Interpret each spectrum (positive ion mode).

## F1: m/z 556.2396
91.0543|0.17 C7H7+
105.0335|0.09 C7H5O+
119.0494|0.36 C8H7O+
131.0491|0.32 C9H7O+
137.0598|1.00 C8H9O2+
147.0440|0.21 C9H7O2+
151.0755|0.33 C9H11O2+
161.0600|0.45 C10H9O2+
163.0754|0.46 C10H11O2+
175.0755|0.34 C11H11O2+
179.0705|0.32 C10H11O3+
187.0753|0.21 C12H11O2+
193.0864|0.13 C11H13O3+
205.0864|0.15 C12H13O3+
251.1065|0.10 C17H15O2+
279.1009|0.10 C18H15O3+
309.1118|0.36
311.1274|0.12
ID: [M+NH4]+ of C26H34O12; a weak lead is COc1cc(C(OC2OC(CO)C(O)C(O)C2O)C(CO)Oc2ccc(C=CCO)cc2OC)ccc1O or something close to it. Confidence 0.53. Elutes at 2.2 min.
Chance of each structure for C26H34O12 [M+NH4]+: Citrusin A, COc1cc(C=CCO)ccc1OC(CO)C(O)c1ccc(OC2OC(CO)C(O)C(O)C2O)c(OC)c1 (0.30) | COc1ccc(C(OC2OC(CO)C(O)C(O)C2O)C(CO)Oc2ccc(C=CCO)cc2OC)cc1O (0.13) | COc1cc(C(OC2OC(CO)C(O)C(O)C2O)C(CO)Oc2ccc(C=CCO)cc2OC)ccc1O (0.11) | COc1cc(C(O)C(CO)Oc2ccc(C=CCOC3OC(CO)C(O)C(O)C3O)cc2OC)ccc1O (0.07) | COc1cc(C(O)C(COC2OC(CO)C(O)C(O)C2O)Oc2ccc(C=CCO)cc2OC)ccc1O (0.07) | not listed (0.32)

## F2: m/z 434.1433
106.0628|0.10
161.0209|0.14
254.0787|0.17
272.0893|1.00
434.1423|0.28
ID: Mass differences fit C6H10O5 to 272.0893, C6H12O6 to 254.0787. Ranked ion formulas (unconfirmed): C14H29NO12P+ (score 0.54, explains 100%); C19H25NNaO9+ (score 0.39, explains 100%). Under C14H29NO12P+: assigned ions: 272.0893 C8H19NO7P+, 254.0787 C8H17NO6P+, 161.0209 C2H10O6P+. Elutes at 2.2 min.

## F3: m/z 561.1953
103.0706|0.02
113.0211|0.02 C3H6NaO3+
175.0390|0.02 C10H7O3+
177.0549|0.02 C10H9O3+
185.0426|0.05 C6H10NaO5+
201.0364|0.02 C6H10NaO6+
202.0603|0.11 C10H11NaO3+•
203.0526|0.14 C6H12NaO6+
207.0655|0.08 C11H11O4+
208.0689|0.03
219.8705|0.02
351.1190|0.02 C19H20NaO5+
561.1946|1.00 C26H34NaO12+ (precursor)
ID: Best ion formula, uncertain: C26H34NaO12+. This scan alone may not settle the call. Confidence 0.69. Elutes at 2.2 min.
Chance of each structure for C26H34O12 [M+Na]+: Tanegoside (Not validated), COc1cc(C2OCC(C(OC3OC(CO)C(O)C(O)C3O)c3ccc(O)c(OC)c3)C2CO)ccc1O (0.11) | not listed (0.89)

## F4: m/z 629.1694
190.0597|0.03 C9H11NaO3+•
207.0658|0.03 C11H11O4+
229.0492|0.01 C13H9O4+
246.0501|0.04 C11H11NaO5+•
362.0965|0.01
363.1055|0.01 C16H20NaO8+
373.0915|0.01
391.1003|0.08 C17H20NaO9+
407.0981|0.01 C19H19O10+
409.1107|0.22 C17H22NaO10+
451.1216|0.10
481.1339|0.10
537.1194|0.01 C22H26NaO14+ loss of C3H8O3
541.1519|0.01 C22H30NaO14+ loss of C3H4O3
569.1474|0.12 C23H30NaO15+ loss of C2H4O2
597.1437|0.16 C24H30NaO16+ loss of CH4O
611.1649|0.01
629.1696|1.00 C25H34NaO17+ (precursor)
ID: Ion C25H34NaO17+, likely [M+Na]+ of C25H34O17; structure open. Confidence 0.73. Elutes at 2.3 min.

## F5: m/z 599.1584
88.8729|0.01
102.0914|0.03
163.0393|0.02 C9H7O3+
216.0391|0.03 C10H9NaO4+•
288.9247|0.02
300.1321|0.02
318.0489|0.02
341.9029|0.02
361.0887|0.07 C16H18NaO8+
379.1006|0.17 C16H20NaO9+
421.1118|0.08
451.1238|0.03 C21H23O11+
467.8419|0.02
539.1385|0.13 C22H28NaO14+ loss of C2H4O2
567.1343|0.15 C23H28NaO15+ loss of CH4O
599.1586|1.00 C24H32NaO16+ (precursor)
ID: Ion C24H32NaO16+, likely [M+Na]+ of C24H32O16; structure open. Confidence 0.86. Elutes at 2.3 min.

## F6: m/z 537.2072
85.0285|0.05 C4H5O2+
138.0912|0.06 C8H12NO+
148.0393|0.14 C8H6NO2+
166.0501|0.05 C8H8NO3+
166.0864|0.14 C9H12NO2+
172.0394|0.13 C10H6NO2+
190.0502|0.04 C10H8NO3+
204.0657|1.00 C11H10NO3+
255.1138|0.11 C15H15N2O2+
273.1238|0.14 C15H17N2O3+
283.1075|0.12 C16H15N2O3+
301.1181|0.70 C16H17N2O4+
319.1283|0.09 C16H19N2O5+
343.1295|0.30 C18H19N2O5+
357.1458|0.10 C19H21N2O5+
ID: Ion C25H33N2O11+, likely [M+H]+ of C25H32N2O11; structure open. Confidence 0.70. Elutes at 2.3 min.

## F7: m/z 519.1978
172.0391|0.18 C10H6NO2+
204.0657|1.00 C11H10NO3+
ID: Best ion formula, uncertain: C25H31N2O10+. This ion alone may not settle the call. Confidence 0.69. Elutes at 2.3 min.

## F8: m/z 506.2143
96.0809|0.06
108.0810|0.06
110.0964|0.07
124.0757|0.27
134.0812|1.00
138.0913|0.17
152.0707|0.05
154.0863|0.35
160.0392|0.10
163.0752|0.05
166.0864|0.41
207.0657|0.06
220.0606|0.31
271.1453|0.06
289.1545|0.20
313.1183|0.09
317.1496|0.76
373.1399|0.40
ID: Low-mass fragments fit 154.0863 C8H12NO2+, 152.0707 C8H10NO2+, 138.0913 C8H12NO+, 134.0812 C5H12NO3+, 124.0757 C7H10NO+, 110.0964 C7H12N+, 108.0810 C7H10N+, 96.0809 C6H10N+. Ranked ion formulas (unconfirmed): C24H32N3O9+ (score 0.24, explains 100%). Elutes at 2.3 min.

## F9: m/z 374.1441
85.0287|0.29 C4H5O2+
87.0077|0.04 C3H3O3+
91.0543|0.44 C7H7+
97.0283|0.13 C5H5O2+
105.0182|0.17 C3H5O4+
109.0286|0.12 C6H5O2+
127.0390|0.25 C6H7O3+
145.0495|0.06 C6H9O4+
159.0290|0.06 C6H7O5+
159.1169|0.41 C12H15+
177.1275|1.00 C12H17O+
195.1016|0.17 C11H15O3+
ID: [M+NH4]+ of C16H20O9; a weak lead is O=C(O)CC(=O)OCC1OC(OCc2ccccc2)C(O)C(O)C1O or something close to it. Confidence 0.64. Elutes at 2.3 min.
Chance of each structure for C16H20O9 [M+NH4]+: O=C(O)CC(=O)OCC1OC(OCc2ccccc2)C(O)C(O)C1O (0.64) | not listed (0.36)

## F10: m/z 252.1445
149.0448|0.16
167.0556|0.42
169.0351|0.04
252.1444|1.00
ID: Likely siloxane background ion. Confidence 0.95. Elutes at 2.4 min.

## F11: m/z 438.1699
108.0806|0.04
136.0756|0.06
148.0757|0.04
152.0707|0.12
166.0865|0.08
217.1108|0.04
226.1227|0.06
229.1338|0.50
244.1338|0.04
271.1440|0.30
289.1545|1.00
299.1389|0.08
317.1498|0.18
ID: Ranked ion formulas (unconfirmed): C20H28N3O6S+ (score 0.71, explains 100%). If right, neutral C20H27N3O6S, [M+H]+. Under C20H28N3O6S+: peaks explained: 317.1498 C17H21N2O4+, 299.1389 C17H19N2O3+, 289.1545 C16H21N2O3+, 271.1440 C16H19N2O2+, 244.1338 C15H18NO2+, 229.1338 C14H17N2O+, 166.0865 C9H12NO2+, 152.0707 C8H10NO2+, 148.0757 C9H10NO+, 136.0756 C8H10NO+, 108.0806 C7H10N+. Elutes at 2.4 min.

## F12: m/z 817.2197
119.0492|0.08 C8H7O+
147.0441|0.10 C9H7O2+
175.0391|0.39 C10H7O3+
207.0653|1.00 C11H11O4+
299.0548|0.21 C16H11O6+
325.0704|0.04 C18H13O6+
329.0656|0.35 C17H13O7+
351.1078|0.07 C17H19O8+
353.0659|0.17 C19H13O7+
383.0765|0.08 C20H15O8+
395.0765|0.07 C21H15O8+
413.0871|0.06 C21H17O9+
431.0977|0.09 C21H19O10+
449.1083|0.10 C21H21O11+
ID: [M+H]+ of C38H40O20; a weak lead is 7-O-(6-sinapoylglucosyl)isoorientin, COc1cc(C=CC(=O)OCC2OC(Oc3cc4oc(-c5ccc(O)c(O)c5)cc(=O)c4c(O)c3C3OC(CO)C(O)C(O)C3O)C(O)C(O)C2O)cc(OC)c1O or something close to it. Likely class: Flavonoids. Confidence 0.53. Elutes at 2.4 min.
Chance of each structure for C38H40O20 [M+H]+: 7-O-(6-sinapoylglucosyl)isoorientin, COc1cc(C=CC(=O)OCC2OC(Oc3cc4oc(-c5ccc(O)c(O)c5)cc(=O)c4c(O)c3C3OC(CO)C(O)C(O)C3O)C(O)C(O)C2O)cc(OC)c1O (0.27) | not listed (0.73)

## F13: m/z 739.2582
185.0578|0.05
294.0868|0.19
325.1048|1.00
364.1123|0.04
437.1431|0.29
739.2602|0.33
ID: Ranked ion formulas (unconfirmed): C36H44NaO15+ (score 0.57, explains 80%). If right, neutral C36H44O15, [M+Na]+. Under C36H44NaO15+: main product ions: 325.1048 C17H18NaO5+, 185.0578 C10H10NaO2+. Elutes at 2.4 min.

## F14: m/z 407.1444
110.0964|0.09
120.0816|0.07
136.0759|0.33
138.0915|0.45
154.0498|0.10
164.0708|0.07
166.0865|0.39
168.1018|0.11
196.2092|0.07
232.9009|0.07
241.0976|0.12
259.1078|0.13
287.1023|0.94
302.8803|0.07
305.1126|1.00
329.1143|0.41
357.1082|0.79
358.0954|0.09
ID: Low-mass fragments fit 154.0498 C7H8NO3+, 138.0915 C8H12NO+, 136.0759 C8H10NO+, 110.0964 C7H12N+. Often a marker: 136.0759 (tyrosine immonium); isomers are possible. Ranked ion formulas (unconfirmed): C19H23N2O8+ (score 0.17, explains 82%). Elutes at 2.5 min.

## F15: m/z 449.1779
287.1251|1.00 C15H20NaO4+
299.0546|0.10
329.0656|0.07
353.0662|0.05
449.1782|0.70 C21H30NaO9+ (precursor)
ID: Ion C21H30NaO9+, likely [M+Na]+ of C21H30O9; structure open. Confidence 0.80. Elutes at 2.5 min.

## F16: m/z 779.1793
163.0390|0.15 C9H7O3+
305.0410|0.08 C16H10NaO5+
335.0535|0.05 C17H12NaO6+
365.0648|0.06
389.0645|0.02
419.0727|0.05 C21H16NaO8+
437.0841|0.44 C21H18NaO9+
455.0938|0.16 C21H20NaO10+
659.1412|0.08 C34H27O14+
761.1668|0.04 C36H34NaO17+ loss of H2O
779.1791|1.00 C36H36NaO18+ (precursor)
ID: [M+Na]+ of C36H36O18; a weak lead is Isovitexin 7-O-(6'''-caffeoyl)-glucopyranoside, O=C(C=Cc1ccc(O)c(O)c1)OCC1OC(Oc2cc3oc(-c4ccc(O)cc4)cc(=O)c3c(O)c2C2OC(CO)C(O)C(O)C2O)C(O)C(O)C1O or something close to it. Confidence 0.53. Elutes at 2.5 min.
Chance of each structure for C36H36O18 [M+Na]+: Isovitexin 7-O-(6'''-caffeoyl)-glucopyranoside, O=C(C=Cc1ccc(O)c(O)c1)OCC1OC(Oc2cc3oc(-c4ccc(O)cc4)cc(=O)c3c(O)c2C2OC(CO)C(O)C(O)C2O)C(O)C(O)C1O (0.13) | O=C(C=Cc1ccc(O)c(O)c1)OCC1OC(OC2C(c3c(O)cc4oc(-c5ccc(O)cc5)cc(=O)c4c3O)OC(CO)C(O)C2O)C(O)C(O)C1O (0.06) | not listed (0.81)

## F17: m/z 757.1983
145.0285|0.06 C9H5O2+
163.0391|1.00 C9H7O3+
283.0599|0.29 C16H11O5+
307.0818|0.06 C15H15O7+
309.0754|0.05 C18H13O5+
313.0703|0.51 C17H13O6+
323.0916|0.04 C19H15O5+
337.0706|0.22 C19H13O6+
349.0707|0.04 C20H13O6+
361.0703|0.04 C21H13O6+
367.0814|0.11 C20H15O7+
379.0817|0.09 C21H15O7+
397.0923|0.08 C21H17O8+
415.1024|0.11 C21H19O9+
433.1131|0.12 C21H21O10+
ID: [M+H]+ of C36H36O18; a weak lead is O=C(C=Cc1ccc(O)c(O)c1)OCC1OC(OC2C(c3c(O)cc4oc(-c5ccc(O)cc5)cc(=O)c4c3O)OC(CO)C(O)C2O)C(O)C(O)C1O or something close to it. Confidence 0.53. Elutes at 2.5 min.
Chance of each structure for C36H36O18 [M+H]+: O=C(C=Cc1ccc(O)c(O)c1)OCC1OC(OC2C(c3c(O)cc4oc(-c5ccc(O)cc5)cc(=O)c4c3O)OC(CO)C(O)C2O)C(O)C(O)C1O (0.23) | Isovitexin 7-O-(6'''-caffeoyl)-glucopyranoside, O=C(C=Cc1ccc(O)c(O)c1)OCC1OC(Oc2cc3oc(-c4ccc(O)cc4)cc(=O)c3c(O)c2C2OC(CO)C(O)C(O)C2O)C(O)C(O)C1O (0.08) | not listed (0.69)

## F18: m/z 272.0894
84.0810|0.08 C5H10N+
106.0628|0.32 C5H9NNa+
161.0213|0.28 C7H6NaO3+
254.0795|0.02 C13H13NNaO3+ loss of H2O
272.0893|1.00 C13H15NNaO4+ (precursor)
ID: Ion C13H15NNaO4+, likely [M+Na]+ of C13H15NO4; structure open. Confidence 0.78. Elutes at 2.6 min.
Chance of each structure for C13H15NO4 [M+Na]+: 1-(3-hydroxybenzoyl)piperidine-2-carboxylic acid, O=C(O)C1CCCCN1C(=O)c1cccc(O)c1 (0.17) | not listed (0.83)

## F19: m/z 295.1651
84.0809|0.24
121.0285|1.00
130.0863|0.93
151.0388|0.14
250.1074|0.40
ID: Mass differences fit C2H7N to 250.1074. Ranked ion formulas (unconfirmed): C15H23N2O4+ (score 0.90, explains 96%). If right, neutral C15H22N2O4, [M+H]+. Under C15H23N2O4+: fragments: 250.1074 C13H16NO4+, 151.0388 C8H7O3+, 130.0863 C6H12NO2+, 121.0285 C7H5O2+, 84.0809 C5H10N+. Elutes at 2.6 min.

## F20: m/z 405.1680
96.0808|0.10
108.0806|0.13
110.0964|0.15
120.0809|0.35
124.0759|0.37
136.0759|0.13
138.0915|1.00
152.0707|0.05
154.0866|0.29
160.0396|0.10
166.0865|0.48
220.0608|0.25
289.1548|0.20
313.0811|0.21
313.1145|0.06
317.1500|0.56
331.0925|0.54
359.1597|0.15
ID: Low-mass fragments fit 154.0866 C8H12NO2+, 152.0707 C8H10NO2+, 138.0915 C8H12NO+, 136.0759 C8H10NO+, 124.0759 C7H10NO+, 120.0809 C8H10N+, 110.0964 C7H12N+, 108.0806 C7H10N+, 96.0808 C6H10N+. Often a marker: 120.0809 (phenylalanine immonium); isomers are possible. Ranked ion formulas (unconfirmed): C20H25N2O7+ (score 0.30, explains 93%). Elutes at 2.6 min.

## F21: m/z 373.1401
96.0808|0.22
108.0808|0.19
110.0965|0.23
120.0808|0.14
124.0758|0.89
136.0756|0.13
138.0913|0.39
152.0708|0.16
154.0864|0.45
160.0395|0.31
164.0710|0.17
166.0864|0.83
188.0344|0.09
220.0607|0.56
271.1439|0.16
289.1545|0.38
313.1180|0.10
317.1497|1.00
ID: Likely metal adduct ion. Confidence 0.62. Elutes at 2.6 min.

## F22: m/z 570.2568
151.0391|1.00 C8H7O3+
169.0498|0.18 C8H9O4+
175.0389|0.08 C10H7O3+
193.1223|0.12 C12H17O2+
207.0653|0.43 C11H11O4+
295.0809|0.10 C14H15O7+
313.0918|0.19 C14H17O8+
ID: Ion C27H40NO12+, likely [M+NH4]+ of C27H36O12; structure open. This scan alone may not settle the call. Confidence 0.84. Elutes at 2.6 min.
Chance of each structure for C27H36O12 [M+NH4]+: COc1cc(C(=O)OCC2OC(OC(C)C=CC3(O)C4(C)COC3(C)CC(=O)C4)C(O)C(O)C2O)ccc1O (in silico) (0.16) | not listed (0.84)

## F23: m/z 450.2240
96.0808|0.06 C6H10N+
108.0808|0.06 C7H10N+
110.0965|0.06 C7H12N+
124.0758|0.32 C7H10NO+
138.0912|0.17 C8H12NO+
152.0705|0.07 C8H10NO2+
154.0863|0.46 C8H12NO2+
160.0394|0.08 C9H6NO2+
164.0703|0.05 C9H10NO2+
166.0864|0.52 C9H12NO2+
180.0660|0.04 C9H10NO3+
220.0606|0.41 C11H10NO4+
271.1449|0.05 C16H19N2O2+
289.1544|0.22 C16H21N2O3+
313.1182|0.07
317.1495|1.00 C17H21N2O4+
373.1397|0.63 C19H21N2O6+ loss of C3H11NO
ID: Best ion formula, uncertain: C22H32N3O7+. Confidence 0.68. Elutes at 2.6 min.

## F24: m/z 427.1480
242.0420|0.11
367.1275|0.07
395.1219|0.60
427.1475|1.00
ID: Mass differences fit CH4O to 395.1219, C2H4O2 to 367.1275. Ranked ion formulas (unconfirmed): C20H24N2NaO7+ (score 0.54, explains 75%). If right, neutral C20H24N2O7, [M+Na]+. Under C20H24N2NaO7+: main product ions: 395.1219 C19H20N2NaO6+, 242.0420 C11H9NNaO4+. Elutes at 2.6 min.

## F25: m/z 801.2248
119.0492|0.08 C8H7O+
145.0284|0.12 C9H5O2+
147.0440|0.10 C9H7O2+
175.0391|0.40 C10H7O3+
177.0547|0.43 C10H9O3+
207.0653|1.00 C11H11O4+
283.0599|0.23 C16H11O5+
313.0702|0.47 C17H13O6+
337.0706|0.19 C19H13O6+
343.0815|0.14 C18H15O7+
351.1109|0.05
367.0814|0.15 C20H15O7+
379.0814|0.08 C21H15O7+
397.0917|0.09 C21H17O8+
415.1026|0.09 C21H19O9+
433.1129|0.07 C21H21O10+
ID: [M+H]+ of C38H40O19; a weak lead is 6'''-O-Sinapoylsaponarin, COc1cc(C=CC(=O)OCC2OC(Oc3cc4oc(-c5ccc(O)cc5)cc(=O)c4c(O)c3C3OC(CO)C(O)C(O)C3O)C(O)C(O)C2O)cc(OC)c1O or something close to it. Confidence 0.52. Elutes at 2.6 min.
Chance of each structure for C38H40O19 [M+H]+: 6'''-O-Sinapoylsaponarin, COc1cc(C=CC(=O)OCC2OC(Oc3cc4oc(-c5ccc(O)cc5)cc(=O)c4c(O)c3C3OC(CO)C(O)C(O)C3O)C(O)C(O)C2O)cc(OC)c1O (0.15) | 2''-O-(6-sinapoylglucosyl)isovitexin, COc1cc(C=CC(=O)OCC2OC(OC3C(c4c(O)cc5oc(-c6ccc(O)cc6)cc(=O)c5c4O)OC(CO)C(O)C3O)C(O)C(O)C2O)cc(OC)c1O (0.09) | not listed (0.76)

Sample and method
Organism: Cucumis melo (melon)
Instrument: Q Exactive
Treatment: Pseudomonas chlororaphis 1606 alone
Material: leaves
Time: 5 days
Data set: bacterized leaves
Accession: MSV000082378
